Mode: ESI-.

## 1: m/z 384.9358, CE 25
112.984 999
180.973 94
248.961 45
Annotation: Likely salt cluster ion: C6O6F9Na2-. Confidence 0.96. RT = 14.4 min

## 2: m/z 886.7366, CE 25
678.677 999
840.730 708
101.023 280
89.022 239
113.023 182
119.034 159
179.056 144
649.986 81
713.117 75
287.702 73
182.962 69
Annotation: Best ion formula, uncertain: C51H100NO10-. Confidence 0.66. RT = 14.4 min.
Fragment ions: 840.730: C50H98NO8- loss of CH2O2; 678.677: C44H88NO3-; 179.056: C6H11O6-

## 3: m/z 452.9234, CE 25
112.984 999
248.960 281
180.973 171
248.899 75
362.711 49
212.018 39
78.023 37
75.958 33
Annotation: Reads as inorganic or metal-containing ion. Confidence 0.80. RT = 14.4 min

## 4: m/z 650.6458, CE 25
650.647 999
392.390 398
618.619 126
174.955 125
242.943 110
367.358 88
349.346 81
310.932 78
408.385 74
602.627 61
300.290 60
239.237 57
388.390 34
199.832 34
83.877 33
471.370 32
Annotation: A weak lead: Cer 42:0;O2, C42H85NO3, [M-H]-. Confidence 0.54. RT = 14.4 min.
Fragment ions: 650.647: precursor; 618.619: C41H80NO2- loss of CH4O; 408.385: C26H50NO2-; 392.390: C26H50NO-; 367.358: C24H47O2-; 300.290: C18H38NO2-; 239.237: C16H31O-

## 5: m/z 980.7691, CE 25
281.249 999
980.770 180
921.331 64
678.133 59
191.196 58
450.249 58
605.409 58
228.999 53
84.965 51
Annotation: Best ion formula, uncertain: C57H107NO9P-. Class: Glycerophospholipids. Confidence 0.72. RT = 14.4 min.
Ranked candidates for C57H108NO9P [M-H]-: CCCCCCCCC=CCCCCCCCC(=O)OCC(COP(=O)(O)OCCNC(=O)CCCCCCCCCCCCCCC)OC(=O)CCCCCCCC=CCCCCCCCC: 22%; CCCCCCCCC=CCCCCCCCCCCCCCCCC(=O)OC(COC(=O)CCCCCCCC=CCCCCCCCC)COP(=O)(O)OCCNC(=O)CCCCCCC: 4%; CCCCCCC=CCCCCCCCCCC(=O)OCC(COP(=O)(O)OCCNC(=O)CCCCCCC)OC(=O)CCCCCCCCCCCCCCCC=CCCCCCCCC: 4%; CCCCCCCCC=CCCCCCCCCCCCCCCCC(=O)OC(COC(=O)CCCCC=CCCCCCCCCCCC)COP(=O)(O)OCCNC(=O)CCCCCCC: 4%; something else: 66%
Fragment ions: 980.770: precursor; 281.249: C18H33O2-

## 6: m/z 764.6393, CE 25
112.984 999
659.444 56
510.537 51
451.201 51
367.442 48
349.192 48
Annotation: The ion is C44H87NNaO7-. This ion alone may not settle the call. RT = 14.4 min

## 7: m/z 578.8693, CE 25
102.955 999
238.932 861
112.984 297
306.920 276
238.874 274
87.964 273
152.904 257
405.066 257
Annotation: Reads as inorganic or metal-containing ion. Confidence 0.80. RT = 14.4 min

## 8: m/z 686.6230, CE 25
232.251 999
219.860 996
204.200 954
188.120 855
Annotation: Best ion formula, uncertain: C42H85ClNO3-. This ion alone may not settle the call. Some main peaks are unassigned, so the spectrum may be mixed. RT = 14.4 min

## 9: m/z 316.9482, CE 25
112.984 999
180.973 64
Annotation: Likely salt cluster ion: C5HO6F6Na2-. Confidence 0.95. RT = 14.5 min

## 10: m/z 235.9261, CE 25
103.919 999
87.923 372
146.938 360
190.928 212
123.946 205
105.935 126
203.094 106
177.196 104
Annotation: Reads as inorganic or metal-containing ion. Confidence 0.80. RT = 14.5 min

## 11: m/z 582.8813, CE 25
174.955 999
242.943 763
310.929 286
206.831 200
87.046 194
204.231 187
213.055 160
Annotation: Reads as inorganic or metal-containing ion. This scan alone may not settle the call. Confidence 0.78. RT = 14.5 min

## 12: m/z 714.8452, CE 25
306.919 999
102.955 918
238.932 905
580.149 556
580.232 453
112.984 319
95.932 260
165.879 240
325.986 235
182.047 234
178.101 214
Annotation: Likely salt cluster ion: C10H10O20ClNa10-. Confidence 0.67. The spectrum may be mixed. RT = 14.5 min

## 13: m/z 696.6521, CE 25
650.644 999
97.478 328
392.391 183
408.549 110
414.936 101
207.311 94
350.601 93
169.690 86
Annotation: The ion is C43H86NO5-. Class: Sphingolipids. Confidence 0.99. RT = 14.5 min.
Fragment ions: 650.644: C42H84NO3- loss of CH2O2

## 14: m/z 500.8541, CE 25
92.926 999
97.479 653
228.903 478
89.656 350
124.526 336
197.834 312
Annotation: Likely salt cluster ion: C6O6Cl2F9Na4-. This scan alone may not settle the call. Confidence 0.82. RT = 14.5 min

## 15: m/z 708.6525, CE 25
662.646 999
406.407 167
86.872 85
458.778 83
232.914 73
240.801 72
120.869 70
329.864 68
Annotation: Best ion formula, uncertain: C44H86NO5-. Confidence 0.85. RT = 14.5 min.
Fragment ions: 662.646: C43H84NO3- loss of CH2O2

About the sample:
Source: Homo sapiens
Instrument: Thermo Q Exactive Orbitrap
Study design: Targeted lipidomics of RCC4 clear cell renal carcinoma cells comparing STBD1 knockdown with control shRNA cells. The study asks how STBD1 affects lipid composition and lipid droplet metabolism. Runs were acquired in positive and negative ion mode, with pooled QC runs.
Sample metadata: medium: DMEM with 10% fetal bovine serum; method: negative ion mode; extract: methanol-chloroform lipid extraction; strain: RCC4; genotype: STBD1 knockdown (shSTBD1); material: renal cancer cells
Data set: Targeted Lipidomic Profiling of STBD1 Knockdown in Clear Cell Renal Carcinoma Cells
